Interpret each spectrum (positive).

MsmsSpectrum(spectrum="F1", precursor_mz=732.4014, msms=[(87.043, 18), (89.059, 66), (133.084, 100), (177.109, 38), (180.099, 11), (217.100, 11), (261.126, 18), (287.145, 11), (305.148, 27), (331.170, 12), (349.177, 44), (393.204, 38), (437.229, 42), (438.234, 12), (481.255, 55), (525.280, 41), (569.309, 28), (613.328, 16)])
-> Fragments with one fitting formula: 89.059 C4H9O2+, 87.043 C4H7O2+. Often a marker: 89.059 (polyethylene glycol unit); isomers are possible. Formula: undetermined. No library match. It comes off at 272 s.

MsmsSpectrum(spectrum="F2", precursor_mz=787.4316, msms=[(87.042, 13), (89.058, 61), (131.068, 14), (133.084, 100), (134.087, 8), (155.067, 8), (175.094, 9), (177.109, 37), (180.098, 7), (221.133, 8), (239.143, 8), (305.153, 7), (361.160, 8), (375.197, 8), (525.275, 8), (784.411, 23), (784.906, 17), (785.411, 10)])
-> Fragments with one fitting formula: 89.058 C4H9O2+, 87.042 C4H7O2+. Often a marker: 89.058 (polyethylene glycol unit); isomers are possible. Formula: undetermined. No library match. It comes off at 277 s.

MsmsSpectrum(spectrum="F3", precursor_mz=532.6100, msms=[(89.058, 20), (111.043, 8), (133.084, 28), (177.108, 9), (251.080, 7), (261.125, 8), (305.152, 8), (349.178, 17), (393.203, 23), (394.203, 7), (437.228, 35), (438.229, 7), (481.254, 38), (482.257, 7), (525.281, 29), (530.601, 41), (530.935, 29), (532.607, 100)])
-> Fragments with one fitting formula: 89.058 C4H9O2+. Often a marker: 89.058 (polyethylene glycol unit); isomers are possible. Formula: undetermined. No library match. It comes off at 275 s.

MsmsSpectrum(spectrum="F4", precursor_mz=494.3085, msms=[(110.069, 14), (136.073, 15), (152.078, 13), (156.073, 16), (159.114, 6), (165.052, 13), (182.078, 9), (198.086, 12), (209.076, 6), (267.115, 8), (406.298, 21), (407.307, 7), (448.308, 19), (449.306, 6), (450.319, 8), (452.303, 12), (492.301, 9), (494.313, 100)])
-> Neutral losses: CO2 to 450.319. Formula: undetermined. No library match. It comes off at 309 s.

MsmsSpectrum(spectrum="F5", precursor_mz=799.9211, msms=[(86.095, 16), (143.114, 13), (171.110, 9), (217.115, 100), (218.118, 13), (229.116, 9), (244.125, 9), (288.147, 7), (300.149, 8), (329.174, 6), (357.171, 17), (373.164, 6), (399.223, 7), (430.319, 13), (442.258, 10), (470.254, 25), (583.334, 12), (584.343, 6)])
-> Fragments with one fitting formula: 86.095 C5H12N+. Often a marker: 86.095 (leucine or isoleucine immonium); isomers are possible. Formula: undetermined. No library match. It comes off at 283 s.

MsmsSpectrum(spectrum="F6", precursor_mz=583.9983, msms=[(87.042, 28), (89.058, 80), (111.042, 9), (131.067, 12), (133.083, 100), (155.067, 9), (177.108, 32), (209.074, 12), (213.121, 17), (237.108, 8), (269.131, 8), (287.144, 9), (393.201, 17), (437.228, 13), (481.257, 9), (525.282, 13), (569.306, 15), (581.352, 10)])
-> Fragments with one fitting formula: 89.058 C4H9O2+, 87.042 C4H7O2+. Often a marker: 89.058 (polyethylene glycol unit); isomers are possible. Formula: undetermined. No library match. It comes off at 283 s.

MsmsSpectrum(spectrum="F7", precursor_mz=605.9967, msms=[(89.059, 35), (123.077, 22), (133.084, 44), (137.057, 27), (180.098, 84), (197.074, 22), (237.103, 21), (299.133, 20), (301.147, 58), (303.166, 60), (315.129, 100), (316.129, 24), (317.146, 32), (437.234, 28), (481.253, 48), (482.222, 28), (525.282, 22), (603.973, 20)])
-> Fragments with one fitting formula: 89.059 C4H9O2+. Often a marker: 89.059 (polyethylene glycol unit); isomers are possible. Formula: undetermined. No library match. It comes off at 285 s.

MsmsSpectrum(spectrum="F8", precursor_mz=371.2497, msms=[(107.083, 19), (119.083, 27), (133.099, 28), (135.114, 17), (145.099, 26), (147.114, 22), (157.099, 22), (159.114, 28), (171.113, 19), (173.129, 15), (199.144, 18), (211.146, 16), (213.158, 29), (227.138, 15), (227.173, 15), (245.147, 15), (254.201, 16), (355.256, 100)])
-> Tentative formulas, best first: C19H35N2O5+ 0.20. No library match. It comes off at 303 s.

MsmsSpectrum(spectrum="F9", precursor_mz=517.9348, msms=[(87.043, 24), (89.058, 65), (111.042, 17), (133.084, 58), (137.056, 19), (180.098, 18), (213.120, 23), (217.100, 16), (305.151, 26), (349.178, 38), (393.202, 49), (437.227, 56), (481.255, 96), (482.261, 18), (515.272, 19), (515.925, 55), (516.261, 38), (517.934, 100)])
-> Fragments with one fitting formula: 89.058 C4H9O2+, 87.043 C4H7O2+. Often a marker: 89.058 (polyethylene glycol unit); isomers are possible. Formula: undetermined. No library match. It comes off at 274 s.

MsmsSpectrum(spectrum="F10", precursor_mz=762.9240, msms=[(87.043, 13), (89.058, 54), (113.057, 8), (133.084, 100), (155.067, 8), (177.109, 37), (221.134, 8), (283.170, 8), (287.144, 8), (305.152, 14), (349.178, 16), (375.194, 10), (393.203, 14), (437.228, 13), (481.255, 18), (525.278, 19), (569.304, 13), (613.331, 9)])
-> Fragments with one fitting formula: 89.058 C4H9O2+, 87.043 C4H7O2+. Often a marker: 89.058 (polyethylene glycol unit); isomers are possible. Formula: undetermined. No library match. It comes off at 274 s.

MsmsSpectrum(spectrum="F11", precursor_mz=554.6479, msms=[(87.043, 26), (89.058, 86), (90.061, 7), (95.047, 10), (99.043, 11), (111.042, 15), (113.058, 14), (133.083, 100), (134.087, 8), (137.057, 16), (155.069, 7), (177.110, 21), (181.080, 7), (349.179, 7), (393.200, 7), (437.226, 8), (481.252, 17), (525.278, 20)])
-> Fragments with one fitting formula: 89.058 C4H9O2+, 87.043 C4H7O2+. Often a marker: 89.058 (polyethylene glycol unit); isomers are possible. Formula: undetermined. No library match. It comes off at 280 s.

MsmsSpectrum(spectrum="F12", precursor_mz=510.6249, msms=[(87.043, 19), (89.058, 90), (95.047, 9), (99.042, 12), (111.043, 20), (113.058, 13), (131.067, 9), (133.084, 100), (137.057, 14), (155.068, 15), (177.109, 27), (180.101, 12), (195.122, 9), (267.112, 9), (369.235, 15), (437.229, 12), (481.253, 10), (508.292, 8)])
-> Fragments with one fitting formula: 89.058 C4H9O2+, 87.043 C4H7O2+. Often a marker: 89.058 (polyethylene glycol unit); isomers are possible. Formula: undetermined. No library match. It comes off at 275 s.

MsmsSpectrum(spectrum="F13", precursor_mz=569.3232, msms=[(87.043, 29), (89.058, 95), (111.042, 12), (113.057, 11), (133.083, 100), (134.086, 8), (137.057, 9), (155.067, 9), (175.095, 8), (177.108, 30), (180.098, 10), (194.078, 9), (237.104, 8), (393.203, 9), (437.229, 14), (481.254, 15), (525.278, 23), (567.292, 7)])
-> Fragments with one fitting formula: 89.058 C4H9O2+, 87.043 C4H7O2+. Often a marker: 89.058 (polyethylene glycol unit); isomers are possible. Formula: undetermined. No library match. It comes off at 281 s.

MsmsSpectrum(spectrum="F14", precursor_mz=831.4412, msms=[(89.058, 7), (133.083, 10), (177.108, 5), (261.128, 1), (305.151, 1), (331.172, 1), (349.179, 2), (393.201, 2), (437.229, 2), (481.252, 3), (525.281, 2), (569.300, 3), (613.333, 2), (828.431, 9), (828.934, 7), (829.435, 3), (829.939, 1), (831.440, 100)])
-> Fragments with one fitting formula: 89.058 C4H9O2+. Often a marker: 89.058 (polyethylene glycol unit); isomers are possible. Formula: undetermined. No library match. It comes off at 278 s.

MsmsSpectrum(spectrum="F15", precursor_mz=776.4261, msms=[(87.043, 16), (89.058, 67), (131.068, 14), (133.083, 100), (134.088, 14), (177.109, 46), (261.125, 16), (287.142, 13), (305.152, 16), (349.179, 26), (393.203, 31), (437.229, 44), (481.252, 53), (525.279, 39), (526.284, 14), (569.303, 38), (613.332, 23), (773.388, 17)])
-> Fragments with one fitting formula: 89.058 C4H9O2+, 87.043 C4H7O2+. Often a marker: 89.058 (polyethylene glycol unit); isomers are possible. Formula: undetermined. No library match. It comes off at 276 s.

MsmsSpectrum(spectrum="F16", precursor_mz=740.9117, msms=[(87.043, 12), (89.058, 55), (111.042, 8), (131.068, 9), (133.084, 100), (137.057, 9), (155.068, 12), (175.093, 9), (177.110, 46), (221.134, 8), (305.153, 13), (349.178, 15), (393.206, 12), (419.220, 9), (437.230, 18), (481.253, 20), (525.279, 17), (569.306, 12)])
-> Fragments with one fitting formula: 89.058 C4H9O2+, 87.043 C4H7O2+. Often a marker: 89.058 (polyethylene glycol unit); isomers are possible. Formula: undetermined. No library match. It comes off at 272 s.

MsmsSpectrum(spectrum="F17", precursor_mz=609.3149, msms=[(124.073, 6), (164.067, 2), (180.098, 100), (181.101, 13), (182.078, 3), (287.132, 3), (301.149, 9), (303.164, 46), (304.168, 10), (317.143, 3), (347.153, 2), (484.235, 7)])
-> Tentative composition C33H43N4O7+. What was isolated is the M+2 isotope of that ion. It comes off at 296 s.

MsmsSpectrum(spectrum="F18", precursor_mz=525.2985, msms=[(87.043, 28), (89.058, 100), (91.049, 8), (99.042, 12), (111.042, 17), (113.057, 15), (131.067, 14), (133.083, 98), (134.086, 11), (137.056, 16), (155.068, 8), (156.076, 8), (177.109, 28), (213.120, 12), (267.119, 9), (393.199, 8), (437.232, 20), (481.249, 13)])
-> Fragments with one fitting formula: 89.058 C4H9O2+, 87.043 C4H7O2+. Often a marker: 89.058 (polyethylene glycol unit); isomers are possible. Formula: undetermined. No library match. It comes off at 277 s.

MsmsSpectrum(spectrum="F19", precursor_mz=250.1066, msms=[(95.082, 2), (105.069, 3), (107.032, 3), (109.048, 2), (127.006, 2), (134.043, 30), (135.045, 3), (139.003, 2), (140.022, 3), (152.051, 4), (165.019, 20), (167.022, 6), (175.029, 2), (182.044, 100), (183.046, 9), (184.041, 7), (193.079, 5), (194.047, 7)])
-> Neutral losses: C5H8 to 182.044. Tentative formulas, best first: C13H16NO4+ 0.89. Top candidate: [M+H]+ of C13H15NO4. Under C13H16NO4+: fragments: 194.047 C9H8NO4+, 182.044 C8H8NO4+, 165.019 C8H5O4+, 134.043 C4H8NO4+. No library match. It comes off at 297 s.

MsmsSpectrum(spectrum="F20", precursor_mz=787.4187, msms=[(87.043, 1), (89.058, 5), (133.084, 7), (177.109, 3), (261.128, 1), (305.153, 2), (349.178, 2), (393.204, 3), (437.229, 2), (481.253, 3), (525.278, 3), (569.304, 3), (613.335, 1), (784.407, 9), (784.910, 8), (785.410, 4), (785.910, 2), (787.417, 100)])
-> Fragments with one fitting formula: 89.058 C4H9O2+, 87.043 C4H7O2+. Often a marker: 89.058 (polyethylene glycol unit); isomers are possible. Formula: undetermined. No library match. It comes off at 275 s.

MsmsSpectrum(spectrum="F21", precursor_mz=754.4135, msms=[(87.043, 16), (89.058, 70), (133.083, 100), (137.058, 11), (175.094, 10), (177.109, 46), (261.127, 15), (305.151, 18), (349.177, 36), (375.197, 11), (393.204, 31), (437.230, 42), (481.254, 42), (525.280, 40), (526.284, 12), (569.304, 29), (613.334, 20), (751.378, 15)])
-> Fragments with one fitting formula: 89.058 C4H9O2+, 87.043 C4H7O2+. Often a marker: 89.058 (polyethylene glycol unit); isomers are possible. Formula: undetermined. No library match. It comes off at 273 s.

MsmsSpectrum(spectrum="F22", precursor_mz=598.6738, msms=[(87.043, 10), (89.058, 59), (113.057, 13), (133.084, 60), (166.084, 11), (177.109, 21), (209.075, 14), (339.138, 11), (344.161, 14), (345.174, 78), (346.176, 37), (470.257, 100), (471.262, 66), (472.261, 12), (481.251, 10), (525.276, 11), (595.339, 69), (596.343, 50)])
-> Fragments with one fitting formula: 89.058 C4H9O2+, 87.043 C4H7O2+. Often a marker: 89.058 (polyethylene glycol unit); isomers are possible. Formula: undetermined. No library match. It comes off at 285 s.

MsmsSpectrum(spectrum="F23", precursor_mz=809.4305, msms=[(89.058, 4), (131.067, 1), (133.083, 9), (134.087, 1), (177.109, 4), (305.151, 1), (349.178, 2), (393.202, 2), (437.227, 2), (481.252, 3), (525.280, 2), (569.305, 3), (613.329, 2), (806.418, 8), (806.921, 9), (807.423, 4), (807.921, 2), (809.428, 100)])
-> Fragments with one fitting formula: 89.058 C4H9O2+. Often a marker: 89.058 (polyethylene glycol unit); isomers are possible. Formula: undetermined. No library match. It comes off at 277 s.

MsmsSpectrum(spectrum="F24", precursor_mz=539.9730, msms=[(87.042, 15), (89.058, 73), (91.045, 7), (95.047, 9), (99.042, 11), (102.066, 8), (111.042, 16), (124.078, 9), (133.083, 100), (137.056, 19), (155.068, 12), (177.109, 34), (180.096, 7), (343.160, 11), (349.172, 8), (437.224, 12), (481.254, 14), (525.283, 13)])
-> Fragments with one fitting formula: 89.058 C4H9O2+, 87.042 C4H7O2+. Often a marker: 89.058 (polyethylene glycol unit); isomers are possible. Formula: undetermined. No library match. It comes off at 278 s.

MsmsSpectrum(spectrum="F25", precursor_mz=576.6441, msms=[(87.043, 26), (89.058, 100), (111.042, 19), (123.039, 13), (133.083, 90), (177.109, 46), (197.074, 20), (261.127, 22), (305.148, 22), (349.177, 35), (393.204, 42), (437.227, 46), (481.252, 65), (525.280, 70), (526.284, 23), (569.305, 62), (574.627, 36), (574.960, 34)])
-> Fragments with one fitting formula: 89.058 C4H9O2+, 87.043 C4H7O2+. Often a marker: 89.058 (polyethylene glycol unit); isomers are possible. Formula: undetermined. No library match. It comes off at 282 s.

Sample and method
Source: Homo sapiens
Mass spectrometer: maXis
Material: feces (swab extract)
Extract: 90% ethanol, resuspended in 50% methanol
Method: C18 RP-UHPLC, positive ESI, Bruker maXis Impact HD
Dataset: feeding study
